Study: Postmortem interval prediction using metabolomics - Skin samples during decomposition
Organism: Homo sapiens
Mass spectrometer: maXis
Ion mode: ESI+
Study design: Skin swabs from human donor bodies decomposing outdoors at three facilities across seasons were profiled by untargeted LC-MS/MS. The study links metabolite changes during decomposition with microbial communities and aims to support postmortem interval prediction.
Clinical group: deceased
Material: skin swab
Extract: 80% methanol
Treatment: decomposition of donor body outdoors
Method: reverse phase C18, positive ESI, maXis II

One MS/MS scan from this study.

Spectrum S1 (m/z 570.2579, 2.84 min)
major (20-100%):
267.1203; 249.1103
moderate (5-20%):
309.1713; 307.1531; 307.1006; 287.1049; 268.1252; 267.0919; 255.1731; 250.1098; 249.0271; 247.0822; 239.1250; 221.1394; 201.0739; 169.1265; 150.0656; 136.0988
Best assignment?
[M+NH4]+ of C27H36O12; a weak lead is Lyoniside, COc1cc(C2c3c(cc(OC)c(O)c3OC)CC(CO)C2COC2OCC(O)C(O)C2O)cc(OC)c1O or something close to it. A better scan would help confirm this.
Structure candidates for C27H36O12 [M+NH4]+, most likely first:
  Lyoniside, COc1cc(C2c3c(cc(OC)c(O)c3OC)CC(CO)C2COC2OCC(O)C(O)C2O)cc(OC)c1O 0.15
  COc1cc(C2c3c(cc(OC)c(OC4OCC(O)C(O)C4O)c3OC)CC(CO)C2CO)cc(OC)c1O 0.03
  not listed 0.82
Assigned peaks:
  309.1713: C17H25O5+
  307.1531: C17H23O5+
  307.1006: C12H19O9+
  287.1049: C20H15O2+
  267.1203: C14H19O5+
  255.1731: C18H23O+
  250.1098: C13H16NO4+
  249.1103: C14H17O4+
  247.0822: C10H15O7+
  221.1394: C10H21O5+
  201.0739: C9H13O5+
